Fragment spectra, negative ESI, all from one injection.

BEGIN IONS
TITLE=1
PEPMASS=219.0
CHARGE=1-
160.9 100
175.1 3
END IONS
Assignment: Ion formula C8H5Cl2O3-; adduct and structure open. This scan alone may not settle the call. Eluted at 90 s. Collision energy 35.

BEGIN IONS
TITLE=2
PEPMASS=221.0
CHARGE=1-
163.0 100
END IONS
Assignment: Tentative composition C8H5Cl2O3-. What was isolated is the M+2 isotope of that ion. Eluted at 90 s. Collision energy 35.

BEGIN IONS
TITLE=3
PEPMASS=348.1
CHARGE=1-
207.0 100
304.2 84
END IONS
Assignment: [M-H]- of C16H19N3O4S; a weak lead is Ampicillin, CC1(C)SC2C(NC(=O)C(N)c3ccccc3)C(=O)N2C1C(=O)O or something close to it. This scan alone may not settle the call. Eluted at 91 s. Collision energy 35.
Ranked candidates for C16H19N3O4S [M-H]-: Ampicillin, CC1(C)SC2C(NC(=O)C(N)c3ccccc3)C(=O)N2C1C(=O)O: 0.54; Penicillin T, CC1(C)SC2C(NC(=O)Cc3ccc(N)cc3)C(=O)N2C1C(=O)O: 0.03; other: 0.43

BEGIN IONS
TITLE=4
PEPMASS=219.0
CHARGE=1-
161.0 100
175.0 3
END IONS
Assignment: Tentative composition C8H5Cl2O3-. Eluted at 91 s. Collision energy 35.

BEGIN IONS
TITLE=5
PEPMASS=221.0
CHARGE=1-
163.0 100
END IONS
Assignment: Ion formula C8H5Cl2O3-; adduct and structure open. What was isolated is the M+2 isotope of that ion. Eluted at 92 s. Collision energy 35.

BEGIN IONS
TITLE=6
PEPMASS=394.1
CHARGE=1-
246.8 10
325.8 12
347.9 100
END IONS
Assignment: Tentative composition C17H20N3O6S-. Another ion of the same compound would help confirm this. Eluted at 92 s. Collision energy 35.

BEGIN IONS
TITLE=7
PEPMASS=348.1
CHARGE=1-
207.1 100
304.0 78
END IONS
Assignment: [M-H]- of C16H19N3O4S; a weak lead is Ampicillin, CC1(C)SC2C(NC(=O)C(N)c3ccccc3)C(=O)N2C1C(=O)O or something close to it. This scan alone may not settle the call. Eluted at 93 s. Collision energy 35.
Ranked candidates for C16H19N3O4S [M-H]-: Ampicillin, CC1(C)SC2C(NC(=O)C(N)c3ccccc3)C(=O)N2C1C(=O)O: 0.54; Penicillin T, CC1(C)SC2C(NC(=O)Cc3ccc(N)cc3)C(=O)N2C1C(=O)O: 0.03; other: 0.43

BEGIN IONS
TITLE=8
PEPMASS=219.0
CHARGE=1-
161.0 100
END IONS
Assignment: Ion formula C8H5Cl2O3-; adduct and structure open. Eluted at 93 s. Collision energy 35.

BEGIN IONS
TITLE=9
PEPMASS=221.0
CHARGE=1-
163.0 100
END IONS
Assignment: Ion formula C8H5Cl2O3-; adduct and structure open. What was isolated is the M+2 isotope of that ion. Eluted at 93 s. Collision energy 35.

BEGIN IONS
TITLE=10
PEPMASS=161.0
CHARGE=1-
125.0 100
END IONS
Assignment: Tentative composition C6H3Cl2O-. This scan alone may not settle the call. Eluted at 94 s. Collision energy 35.

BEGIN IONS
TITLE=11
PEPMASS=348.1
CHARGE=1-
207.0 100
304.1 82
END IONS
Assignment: [M-H]- of C16H19N3O4S; a weak lead is Ampicillin, CC1(C)SC2C(NC(=O)C(N)c3ccccc3)C(=O)N2C1C(=O)O or something close to it. This scan alone may not settle the call. Eluted at 95 s. Collision energy 35.
Ranked candidates for C16H19N3O4S [M-H]-: Ampicillin, CC1(C)SC2C(NC(=O)C(N)c3ccccc3)C(=O)N2C1C(=O)O: 0.54; Penicillin T, CC1(C)SC2C(NC(=O)Cc3ccc(N)cc3)C(=O)N2C1C(=O)O: 0.03; other: 0.43

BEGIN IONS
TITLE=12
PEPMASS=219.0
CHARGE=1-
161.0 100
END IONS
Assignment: Tentatively 2,4-Dichlorophenoxyacetic acid, O=C(O)COc1ccc(Cl)cc1Cl (C8H6Cl2O3, [M-H]-). Eluted at 95 s. Collision energy 35.

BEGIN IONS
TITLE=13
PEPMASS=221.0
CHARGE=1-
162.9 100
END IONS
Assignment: Ion formula C8H5Cl2O3-; adduct and structure open. What was isolated is the M+2 isotope of that ion. Eluted at 95 s. Collision energy 35.

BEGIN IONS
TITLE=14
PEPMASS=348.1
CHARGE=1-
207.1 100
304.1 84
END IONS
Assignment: [M-H]- of C16H19N3O4S; a weak lead is Ampicillin, CC1(C)SC2C(NC(=O)C(N)c3ccccc3)C(=O)N2C1C(=O)O or something close to it. This scan alone may not settle the call. Eluted at 96 s. Collision energy 35.
Ranked candidates for C16H19N3O4S [M-H]-: Ampicillin, CC1(C)SC2C(NC(=O)C(N)c3ccccc3)C(=O)N2C1C(=O)O: 0.54; Penicillin T, CC1(C)SC2C(NC(=O)Cc3ccc(N)cc3)C(=O)N2C1C(=O)O: 0.03; other: 0.43

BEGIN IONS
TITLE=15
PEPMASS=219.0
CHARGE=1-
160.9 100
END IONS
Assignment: Tentative composition C8H5Cl2O3-. Eluted at 97 s. Collision energy 35.

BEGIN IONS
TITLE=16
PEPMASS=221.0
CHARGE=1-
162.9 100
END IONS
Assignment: Ion formula C8H5Cl2O3-; adduct and structure open. What was isolated is the M+2 isotope of that ion. Eluted at 97 s. Collision energy 35.

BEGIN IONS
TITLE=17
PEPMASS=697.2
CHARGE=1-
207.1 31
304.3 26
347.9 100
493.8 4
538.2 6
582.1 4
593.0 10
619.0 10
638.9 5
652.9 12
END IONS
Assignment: Tentative composition C32H37N6O8S2-. Another ion of the same compound would help confirm this. Eluted at 97 s. Collision energy 35.

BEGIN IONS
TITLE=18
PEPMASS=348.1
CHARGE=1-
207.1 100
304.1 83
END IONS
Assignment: [M-H]- of C16H19N3O4S; a weak lead is Ampicillin, CC1(C)SC2C(NC(=O)C(N)c3ccccc3)C(=O)N2C1C(=O)O or something close to it. This scan alone may not settle the call. Eluted at 98 s. Collision energy 35.
Ranked candidates for C16H19N3O4S [M-H]-: Ampicillin, CC1(C)SC2C(NC(=O)C(N)c3ccccc3)C(=O)N2C1C(=O)O: 0.56; CC1(C)SC2CN(NC(=O)Cc3ccccc3)C(=O)N2C1C(=O)O: 0.06; Penicillin T, CC1(C)SC2C(NC(=O)Cc3ccc(N)cc3)C(=O)N2C1C(=O)O: 0.06; cephradine, CC1=C(C(=O)O)N2C(=O)C(NC(=O)C(N)C3=CCC=CC3)C2SC1: 0.04; other: 0.28

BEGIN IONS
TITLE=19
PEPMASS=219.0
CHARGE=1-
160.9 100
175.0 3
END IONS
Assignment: Tentative composition C8H5Cl2O3-. Eluted at 99 s. Collision energy 35.

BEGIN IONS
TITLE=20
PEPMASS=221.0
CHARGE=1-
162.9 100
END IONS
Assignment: Tentative composition C8H5Cl2O3-. What was isolated is the M+2 isotope of that ion. Eluted at 99 s. Collision energy 35.

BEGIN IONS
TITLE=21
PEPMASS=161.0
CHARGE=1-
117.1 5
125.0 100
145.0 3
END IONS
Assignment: Tentative composition C6H3Cl2O-. May be an in-source fragment. Eluted at 99 s. Collision energy 35.

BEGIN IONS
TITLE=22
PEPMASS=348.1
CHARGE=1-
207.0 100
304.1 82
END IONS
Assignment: [M-H]- of C16H19N3O4S; a weak lead is Ampicillin, CC1(C)SC2C(NC(=O)C(N)c3ccccc3)C(=O)N2C1C(=O)O or something close to it. This scan alone may not settle the call. Eluted at 100 s. Collision energy 35.
Ranked candidates for C16H19N3O4S [M-H]-: Ampicillin, CC1(C)SC2C(NC(=O)C(N)c3ccccc3)C(=O)N2C1C(=O)O: 0.56; CC1(C)SC2CN(NC(=O)Cc3ccccc3)C(=O)N2C1C(=O)O: 0.06; Penicillin T, CC1(C)SC2C(NC(=O)Cc3ccc(N)cc3)C(=O)N2C1C(=O)O: 0.06; cephradine, CC1=C(C(=O)O)N2C(=O)C(NC(=O)C(N)C3=CCC=CC3)C2SC1: 0.04; other: 0.28

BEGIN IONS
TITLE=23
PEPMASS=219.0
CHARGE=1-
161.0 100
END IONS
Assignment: Tentative composition C8H5Cl2O3-. This scan alone may not settle the call. Eluted at 100 s. Collision energy 35.

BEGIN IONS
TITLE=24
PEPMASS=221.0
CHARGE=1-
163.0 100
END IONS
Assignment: Ion formula C8H5Cl2O3-; adduct and structure open. What was isolated is the M+2 isotope of that ion. Eluted at 101 s. Collision energy 35.

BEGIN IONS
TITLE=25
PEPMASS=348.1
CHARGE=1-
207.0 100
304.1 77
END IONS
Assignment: [M-H]- of C16H19N3O4S; a weak lead is Ampicillin, CC1(C)SC2C(NC(=O)C(N)c3ccccc3)C(=O)N2C1C(=O)O or something close to it. This scan alone may not settle the call. Eluted at 102 s. Collision energy 35.
Ranked candidates for C16H19N3O4S [M-H]-: Ampicillin, CC1(C)SC2C(NC(=O)C(N)c3ccccc3)C(=O)N2C1C(=O)O: 0.56; CC1(C)SC2CN(NC(=O)Cc3ccccc3)C(=O)N2C1C(=O)O: 0.06; Penicillin T, CC1(C)SC2C(NC(=O)Cc3ccc(N)cc3)C(=O)N2C1C(=O)O: 0.06; cephradine, CC1=C(C(=O)O)N2C(=O)C(NC(=O)C(N)C3=CCC=CC3)C2SC1: 0.04; other: 0.28

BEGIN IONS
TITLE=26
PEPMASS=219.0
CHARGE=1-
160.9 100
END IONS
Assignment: Tentative composition C8H5Cl2O3-. Eluted at 102 s. Collision energy 35.

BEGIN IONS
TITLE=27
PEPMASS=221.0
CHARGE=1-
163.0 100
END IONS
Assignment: Tentative composition C8H5Cl2O3-. What was isolated is the M+2 isotope of that ion. Eluted at 102 s. Collision energy 35.

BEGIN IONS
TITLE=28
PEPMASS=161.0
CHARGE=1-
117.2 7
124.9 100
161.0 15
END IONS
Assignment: Tentative composition C6H3Cl2O-. May be an in-source fragment. Eluted at 103 s. Collision energy 35.

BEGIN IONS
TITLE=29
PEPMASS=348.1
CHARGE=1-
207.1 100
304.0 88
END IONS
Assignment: Tentative composition C16H18N3O4S-. This scan alone may not settle the call. Eluted at 104 s. Collision energy 35.

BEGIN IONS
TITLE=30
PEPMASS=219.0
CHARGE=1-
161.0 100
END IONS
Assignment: Ion formula C8H5Cl2O3-; adduct and structure open. Eluted at 104 s. Collision energy 35.

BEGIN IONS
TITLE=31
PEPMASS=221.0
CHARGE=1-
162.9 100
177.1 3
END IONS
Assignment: Tentative composition C8H5Cl2O3-. What was isolated is the M+2 isotope of that ion. Eluted at 104 s. Collision energy 35.

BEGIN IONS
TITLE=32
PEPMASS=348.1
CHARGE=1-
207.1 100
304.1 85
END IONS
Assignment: Tentative composition C16H18N3O4S-. This scan alone may not settle the call. Eluted at 105 s. Collision energy 35.

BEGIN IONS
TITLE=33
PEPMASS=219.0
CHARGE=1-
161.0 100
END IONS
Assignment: Tentative composition C8H5Cl2O3-. This scan alone may not settle the call. Eluted at 106 s. Collision energy 35.

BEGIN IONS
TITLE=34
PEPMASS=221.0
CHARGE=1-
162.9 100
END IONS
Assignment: Ion formula C8H5Cl2O3-; adduct and structure open. What was isolated is the M+2 isotope of that ion. Eluted at 106 s. Collision energy 35.

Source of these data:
Listed for the study as a whole: Jatropha curcas, blank sample
Acquired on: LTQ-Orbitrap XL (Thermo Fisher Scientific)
Sample: tissue: fruit; organism: Jatropha curcas; dev stage: stage 1 (female flower-buds); isolate: KDRI2022_SE15_JC0001
Dataset: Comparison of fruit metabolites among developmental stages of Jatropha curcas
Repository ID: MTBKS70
